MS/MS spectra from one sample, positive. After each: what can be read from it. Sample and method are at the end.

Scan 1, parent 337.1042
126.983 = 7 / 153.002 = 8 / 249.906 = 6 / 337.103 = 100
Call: Ion formula C18H18NaO5+; adduct and structure open. This ion alone may not settle the call. Elutes at 7.8 min.

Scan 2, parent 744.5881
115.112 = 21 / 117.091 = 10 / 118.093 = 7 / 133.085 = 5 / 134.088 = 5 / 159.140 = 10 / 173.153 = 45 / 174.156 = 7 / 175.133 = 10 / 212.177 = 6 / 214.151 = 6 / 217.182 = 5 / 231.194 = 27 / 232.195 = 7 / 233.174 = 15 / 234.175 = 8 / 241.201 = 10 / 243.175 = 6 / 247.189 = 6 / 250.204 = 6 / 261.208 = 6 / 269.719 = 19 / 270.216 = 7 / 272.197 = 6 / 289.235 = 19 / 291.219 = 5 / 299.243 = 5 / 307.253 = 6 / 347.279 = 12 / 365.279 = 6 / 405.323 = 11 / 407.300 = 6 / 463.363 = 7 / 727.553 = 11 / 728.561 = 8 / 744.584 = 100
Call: Tentative composition C38H82NO12+. A better scan would help confirm this. Elutes at 7.9 min.
Annotated peaks: m/z 744.584 C38H82NO12+ precursor; m/z 727.553 C38H79O12+ loss of NH3; m/z 407.300 C21H43O7+; m/z 365.279 C26H37O+; m/z 347.279 C19H39O5+; m/z 289.235 C16H33O4+; m/z 247.189 C13H27O4+; m/z 243.175 C17H23O+; m/z 233.174 C12H25O4+; m/z 231.194 C13H27O3+; m/z 175.133 C9H19O3+; m/z 173.153 C10H21O2+; m/z 133.085 C6H13O3+; m/z 117.091 C6H13O2+; m/z 115.112 C7H15O+

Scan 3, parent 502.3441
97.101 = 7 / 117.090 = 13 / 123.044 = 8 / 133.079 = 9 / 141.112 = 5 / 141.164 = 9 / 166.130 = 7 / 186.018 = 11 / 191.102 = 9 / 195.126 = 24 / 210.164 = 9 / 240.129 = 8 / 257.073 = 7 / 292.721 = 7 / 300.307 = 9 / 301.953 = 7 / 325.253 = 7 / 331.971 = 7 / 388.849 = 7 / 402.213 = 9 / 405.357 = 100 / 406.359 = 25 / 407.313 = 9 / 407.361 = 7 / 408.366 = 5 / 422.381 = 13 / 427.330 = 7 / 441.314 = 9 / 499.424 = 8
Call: Tentative composition C23H52NO8S+. Likely class: Organic sulfuric acids and derivatives. A better scan would help confirm this. Elutes at 8.0 min.
Annotated peaks: m/z 407.313 C22H47O4S+ loss of CH5NO4; m/z 405.357 C23H49O5+ loss of H3NO3S; m/z 402.213 C16H36NO8S+; m/z 325.253 C20H37OS+; m/z 141.164 C10H21+; m/z 123.044 C7H7O2+; m/z 117.090 C6H13O2+; m/z 97.101 C7H13+

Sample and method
Organism or sample type: Homo sapiens
MS platform: maXis
Material: skin swab
Title: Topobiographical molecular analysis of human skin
